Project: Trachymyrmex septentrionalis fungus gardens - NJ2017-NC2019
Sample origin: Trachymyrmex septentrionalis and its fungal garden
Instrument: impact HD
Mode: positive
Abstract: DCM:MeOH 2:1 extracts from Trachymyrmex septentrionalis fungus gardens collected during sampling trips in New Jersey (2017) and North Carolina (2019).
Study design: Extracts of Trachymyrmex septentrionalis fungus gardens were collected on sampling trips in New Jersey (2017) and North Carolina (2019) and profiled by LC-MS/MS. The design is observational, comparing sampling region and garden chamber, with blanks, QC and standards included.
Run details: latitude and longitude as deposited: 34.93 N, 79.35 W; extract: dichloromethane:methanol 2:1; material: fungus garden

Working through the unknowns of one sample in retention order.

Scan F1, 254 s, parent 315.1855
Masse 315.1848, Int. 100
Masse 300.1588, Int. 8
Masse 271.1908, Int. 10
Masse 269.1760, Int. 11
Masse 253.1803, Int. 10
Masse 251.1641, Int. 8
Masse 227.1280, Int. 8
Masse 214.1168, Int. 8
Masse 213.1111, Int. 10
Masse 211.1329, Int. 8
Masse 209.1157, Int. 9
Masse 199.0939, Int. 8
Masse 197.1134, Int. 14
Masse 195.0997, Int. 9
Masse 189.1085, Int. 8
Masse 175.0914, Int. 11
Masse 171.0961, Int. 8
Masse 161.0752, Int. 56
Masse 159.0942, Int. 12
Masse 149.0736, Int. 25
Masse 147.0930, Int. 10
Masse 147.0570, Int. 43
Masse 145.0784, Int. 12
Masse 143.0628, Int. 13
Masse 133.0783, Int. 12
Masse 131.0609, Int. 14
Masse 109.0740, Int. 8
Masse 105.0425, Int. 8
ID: No formula scored well. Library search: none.

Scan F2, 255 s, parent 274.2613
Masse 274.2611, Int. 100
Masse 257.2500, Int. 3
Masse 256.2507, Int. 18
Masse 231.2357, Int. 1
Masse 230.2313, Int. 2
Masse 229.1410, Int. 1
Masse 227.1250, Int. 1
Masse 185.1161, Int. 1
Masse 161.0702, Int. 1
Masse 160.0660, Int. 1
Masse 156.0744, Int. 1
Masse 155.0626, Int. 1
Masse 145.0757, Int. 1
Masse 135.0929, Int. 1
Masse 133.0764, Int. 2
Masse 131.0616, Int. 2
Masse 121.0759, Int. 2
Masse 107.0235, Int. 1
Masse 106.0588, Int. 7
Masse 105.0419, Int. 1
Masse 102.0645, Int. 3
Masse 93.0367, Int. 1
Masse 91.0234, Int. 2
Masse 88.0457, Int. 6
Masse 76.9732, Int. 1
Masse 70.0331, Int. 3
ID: Precursor loses H2O to 256.2507. No formula scored well. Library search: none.

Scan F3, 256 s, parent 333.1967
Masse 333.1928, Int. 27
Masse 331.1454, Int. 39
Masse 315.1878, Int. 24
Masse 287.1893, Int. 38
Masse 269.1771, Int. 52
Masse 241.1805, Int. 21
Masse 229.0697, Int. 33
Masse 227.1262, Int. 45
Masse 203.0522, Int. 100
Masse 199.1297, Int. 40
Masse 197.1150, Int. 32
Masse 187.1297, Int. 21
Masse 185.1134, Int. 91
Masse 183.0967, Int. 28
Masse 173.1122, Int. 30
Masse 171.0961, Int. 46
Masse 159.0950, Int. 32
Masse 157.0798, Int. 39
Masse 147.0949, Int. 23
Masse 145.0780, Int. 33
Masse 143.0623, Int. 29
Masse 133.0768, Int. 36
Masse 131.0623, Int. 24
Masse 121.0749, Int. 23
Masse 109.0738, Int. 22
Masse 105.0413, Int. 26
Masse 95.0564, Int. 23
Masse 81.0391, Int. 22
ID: Best ion formula, uncertain: C22H25N2O+. This ion alone may not settle the call. Some main peaks are unassigned, so the spectrum may be mixed.

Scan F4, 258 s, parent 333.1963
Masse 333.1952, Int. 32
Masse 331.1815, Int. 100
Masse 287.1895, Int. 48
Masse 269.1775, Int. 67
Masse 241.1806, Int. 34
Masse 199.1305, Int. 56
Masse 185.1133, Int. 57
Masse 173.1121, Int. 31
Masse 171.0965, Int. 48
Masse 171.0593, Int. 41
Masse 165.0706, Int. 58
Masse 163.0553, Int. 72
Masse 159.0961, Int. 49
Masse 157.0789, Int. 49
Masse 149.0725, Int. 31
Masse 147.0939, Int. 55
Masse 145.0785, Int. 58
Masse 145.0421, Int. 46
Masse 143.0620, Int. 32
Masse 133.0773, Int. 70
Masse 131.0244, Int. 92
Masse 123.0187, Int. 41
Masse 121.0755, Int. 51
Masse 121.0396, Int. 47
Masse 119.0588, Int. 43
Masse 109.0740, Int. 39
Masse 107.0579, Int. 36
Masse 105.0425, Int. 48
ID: Best ion formula, uncertain: C22H25N2O+. This ion alone may not settle the call. Some main peaks are unassigned, so the spectrum may be mixed.

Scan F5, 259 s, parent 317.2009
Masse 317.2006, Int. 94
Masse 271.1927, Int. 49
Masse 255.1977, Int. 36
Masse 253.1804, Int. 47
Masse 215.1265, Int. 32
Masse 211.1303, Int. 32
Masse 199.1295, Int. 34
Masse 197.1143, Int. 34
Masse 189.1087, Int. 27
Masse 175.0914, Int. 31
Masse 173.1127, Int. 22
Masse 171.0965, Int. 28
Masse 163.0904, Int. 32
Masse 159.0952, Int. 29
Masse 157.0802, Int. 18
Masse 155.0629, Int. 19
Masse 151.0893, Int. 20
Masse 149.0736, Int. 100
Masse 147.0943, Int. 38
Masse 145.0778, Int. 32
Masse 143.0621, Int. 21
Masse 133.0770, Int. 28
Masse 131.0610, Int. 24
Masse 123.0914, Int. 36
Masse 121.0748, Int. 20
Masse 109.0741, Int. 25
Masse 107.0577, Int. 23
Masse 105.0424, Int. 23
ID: Small ions: 123.0914 C7H11N2+. No formula scored well. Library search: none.

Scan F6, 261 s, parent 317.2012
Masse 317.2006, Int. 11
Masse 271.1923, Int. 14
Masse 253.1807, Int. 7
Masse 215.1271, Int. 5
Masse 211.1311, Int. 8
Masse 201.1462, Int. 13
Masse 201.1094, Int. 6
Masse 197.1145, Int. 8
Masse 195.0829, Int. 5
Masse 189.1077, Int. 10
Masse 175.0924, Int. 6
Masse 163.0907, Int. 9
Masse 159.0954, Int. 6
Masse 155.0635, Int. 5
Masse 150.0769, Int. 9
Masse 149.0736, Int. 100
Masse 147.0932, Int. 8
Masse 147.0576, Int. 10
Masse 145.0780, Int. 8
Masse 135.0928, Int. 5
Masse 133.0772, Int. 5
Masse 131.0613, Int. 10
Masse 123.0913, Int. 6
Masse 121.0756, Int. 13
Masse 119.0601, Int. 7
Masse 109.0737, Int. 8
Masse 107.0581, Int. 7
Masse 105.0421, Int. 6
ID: Small ions: 123.0913 C7H11N2+, 121.0756 C7H9N2+, 119.0601 C7H7N2+. No formula scored well. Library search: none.

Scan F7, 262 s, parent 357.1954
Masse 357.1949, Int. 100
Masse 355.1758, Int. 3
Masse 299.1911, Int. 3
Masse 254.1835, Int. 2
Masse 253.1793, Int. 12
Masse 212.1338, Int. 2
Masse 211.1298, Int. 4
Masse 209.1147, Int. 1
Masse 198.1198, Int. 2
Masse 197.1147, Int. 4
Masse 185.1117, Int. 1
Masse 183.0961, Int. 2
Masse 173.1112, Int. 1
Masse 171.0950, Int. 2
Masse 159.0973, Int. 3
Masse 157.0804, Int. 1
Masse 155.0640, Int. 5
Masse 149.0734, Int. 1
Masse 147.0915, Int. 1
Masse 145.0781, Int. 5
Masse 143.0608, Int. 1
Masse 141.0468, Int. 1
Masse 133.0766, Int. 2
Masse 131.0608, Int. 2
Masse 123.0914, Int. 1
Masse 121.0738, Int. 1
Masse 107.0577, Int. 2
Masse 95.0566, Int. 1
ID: Small ions: 147.0915 C9H11N2+, 143.0608 C9H7N2+, 131.0608 C8H7N2+, 123.0914 C7H11N2+. No formula scored well. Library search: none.

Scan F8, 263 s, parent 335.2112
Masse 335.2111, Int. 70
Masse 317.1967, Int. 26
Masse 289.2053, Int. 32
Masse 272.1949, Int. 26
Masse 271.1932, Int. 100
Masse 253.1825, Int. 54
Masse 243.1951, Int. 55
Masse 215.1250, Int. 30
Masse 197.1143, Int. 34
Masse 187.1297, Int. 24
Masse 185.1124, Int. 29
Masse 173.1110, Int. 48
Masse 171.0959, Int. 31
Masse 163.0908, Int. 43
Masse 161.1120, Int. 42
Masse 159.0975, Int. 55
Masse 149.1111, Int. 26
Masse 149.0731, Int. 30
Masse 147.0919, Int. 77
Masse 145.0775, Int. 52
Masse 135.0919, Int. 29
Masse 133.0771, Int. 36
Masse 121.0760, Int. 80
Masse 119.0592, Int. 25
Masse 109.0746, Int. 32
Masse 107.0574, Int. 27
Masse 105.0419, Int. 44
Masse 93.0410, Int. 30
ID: Precursor loses CH2O2 to 289.2053. Small ions: 147.0919 C9H11N2+, 135.0919 C8H11N2+, 121.0760 C7H9N2+. Ranked ion formulas (unconfirmed): C16H32ClN2O3+ (score 0.08, explains 41%). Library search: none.

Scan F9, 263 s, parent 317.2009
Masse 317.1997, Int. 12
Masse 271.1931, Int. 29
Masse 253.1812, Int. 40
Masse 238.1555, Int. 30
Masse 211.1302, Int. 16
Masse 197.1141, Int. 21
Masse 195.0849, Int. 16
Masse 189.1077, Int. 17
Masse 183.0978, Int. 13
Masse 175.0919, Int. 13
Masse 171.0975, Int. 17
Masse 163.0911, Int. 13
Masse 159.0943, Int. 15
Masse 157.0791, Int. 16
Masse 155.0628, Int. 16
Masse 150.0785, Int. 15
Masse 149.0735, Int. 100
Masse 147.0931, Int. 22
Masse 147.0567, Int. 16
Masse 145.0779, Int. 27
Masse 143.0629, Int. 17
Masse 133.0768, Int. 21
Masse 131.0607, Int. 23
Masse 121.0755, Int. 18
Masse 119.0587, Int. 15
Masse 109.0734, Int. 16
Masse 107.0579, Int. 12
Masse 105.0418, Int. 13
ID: Small ions: 131.0607 C8H7N2+. No formula scored well. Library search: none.

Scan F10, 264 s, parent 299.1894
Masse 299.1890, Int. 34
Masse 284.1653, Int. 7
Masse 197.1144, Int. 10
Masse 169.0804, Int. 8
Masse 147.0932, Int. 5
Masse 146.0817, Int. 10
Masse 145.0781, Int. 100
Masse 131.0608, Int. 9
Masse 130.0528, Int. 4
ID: Ranked ion formulas (unconfirmed): C16H28ClN2O+ (score 0.12, explains 47%). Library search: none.

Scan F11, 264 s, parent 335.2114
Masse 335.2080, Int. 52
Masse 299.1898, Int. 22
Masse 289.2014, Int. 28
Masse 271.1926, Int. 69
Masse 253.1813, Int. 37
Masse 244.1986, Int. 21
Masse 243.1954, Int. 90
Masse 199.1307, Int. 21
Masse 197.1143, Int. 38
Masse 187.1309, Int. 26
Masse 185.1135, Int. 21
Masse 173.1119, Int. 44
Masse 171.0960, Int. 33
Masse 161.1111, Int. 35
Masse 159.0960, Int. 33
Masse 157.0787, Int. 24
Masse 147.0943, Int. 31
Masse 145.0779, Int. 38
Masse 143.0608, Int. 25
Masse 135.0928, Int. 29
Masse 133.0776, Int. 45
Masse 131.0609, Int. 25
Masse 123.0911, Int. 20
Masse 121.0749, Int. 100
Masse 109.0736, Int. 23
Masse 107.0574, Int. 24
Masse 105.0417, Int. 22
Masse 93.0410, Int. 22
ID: Precursor loses 2 H2O to 299.1898. Small ions: 143.0608 C9H7N2+. No formula scored well. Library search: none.

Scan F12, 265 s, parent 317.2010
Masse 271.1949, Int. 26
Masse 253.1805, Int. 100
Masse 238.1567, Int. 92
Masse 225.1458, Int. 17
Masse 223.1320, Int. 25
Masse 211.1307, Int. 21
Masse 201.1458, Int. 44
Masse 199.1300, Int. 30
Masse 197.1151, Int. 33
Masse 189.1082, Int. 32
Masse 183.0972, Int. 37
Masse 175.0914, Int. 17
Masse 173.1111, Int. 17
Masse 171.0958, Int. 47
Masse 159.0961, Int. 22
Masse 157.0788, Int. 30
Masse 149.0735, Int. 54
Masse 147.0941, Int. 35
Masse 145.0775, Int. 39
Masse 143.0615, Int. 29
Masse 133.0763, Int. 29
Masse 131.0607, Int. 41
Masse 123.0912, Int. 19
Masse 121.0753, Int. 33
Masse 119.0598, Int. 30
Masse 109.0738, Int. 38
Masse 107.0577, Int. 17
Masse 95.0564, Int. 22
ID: Precursor loses CH2O2 to 271.1949. Small ions: 133.0763 C8H9N2+, 131.0607 C8H7N2+, 123.0912 C7H11N2+. No formula scored well. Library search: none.

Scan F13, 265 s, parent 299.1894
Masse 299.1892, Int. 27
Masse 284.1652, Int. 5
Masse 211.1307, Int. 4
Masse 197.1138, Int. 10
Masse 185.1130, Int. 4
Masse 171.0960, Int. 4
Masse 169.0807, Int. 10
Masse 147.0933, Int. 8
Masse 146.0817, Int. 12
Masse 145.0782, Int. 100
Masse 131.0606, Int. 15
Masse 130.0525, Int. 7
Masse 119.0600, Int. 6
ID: Ranked ion formulas (unconfirmed): C16H28ClN2O+ (score 0.13, explains 51%). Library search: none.

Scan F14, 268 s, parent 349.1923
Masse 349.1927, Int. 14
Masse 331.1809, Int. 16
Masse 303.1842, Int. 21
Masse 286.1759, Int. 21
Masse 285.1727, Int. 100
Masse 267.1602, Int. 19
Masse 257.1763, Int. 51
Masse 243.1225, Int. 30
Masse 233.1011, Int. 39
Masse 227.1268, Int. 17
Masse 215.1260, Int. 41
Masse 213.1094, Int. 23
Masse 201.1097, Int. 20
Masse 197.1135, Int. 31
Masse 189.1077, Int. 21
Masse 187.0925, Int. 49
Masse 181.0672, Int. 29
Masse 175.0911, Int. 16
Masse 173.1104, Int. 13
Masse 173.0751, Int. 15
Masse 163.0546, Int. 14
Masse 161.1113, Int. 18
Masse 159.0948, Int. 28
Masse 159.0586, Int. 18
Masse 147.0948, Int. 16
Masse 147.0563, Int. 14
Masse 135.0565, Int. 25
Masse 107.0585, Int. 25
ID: Precursor loses H2O to 331.1809. Small ions: 163.0546 C13H7+. No formula scored well. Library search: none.

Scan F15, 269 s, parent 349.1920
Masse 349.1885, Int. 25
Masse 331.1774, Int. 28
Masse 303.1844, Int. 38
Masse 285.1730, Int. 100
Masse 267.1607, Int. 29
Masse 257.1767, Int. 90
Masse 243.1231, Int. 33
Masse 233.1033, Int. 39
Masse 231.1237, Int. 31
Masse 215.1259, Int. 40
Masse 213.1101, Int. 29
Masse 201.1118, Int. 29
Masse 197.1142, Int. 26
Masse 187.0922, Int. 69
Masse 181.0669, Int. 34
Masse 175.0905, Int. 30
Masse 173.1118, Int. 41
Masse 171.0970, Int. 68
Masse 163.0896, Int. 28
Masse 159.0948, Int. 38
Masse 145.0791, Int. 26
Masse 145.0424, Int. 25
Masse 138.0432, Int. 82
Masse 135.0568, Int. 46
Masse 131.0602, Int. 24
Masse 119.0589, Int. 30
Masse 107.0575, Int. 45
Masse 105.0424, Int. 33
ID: Small ions: 131.0602 C8H7N2+. No formula scored well. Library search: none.
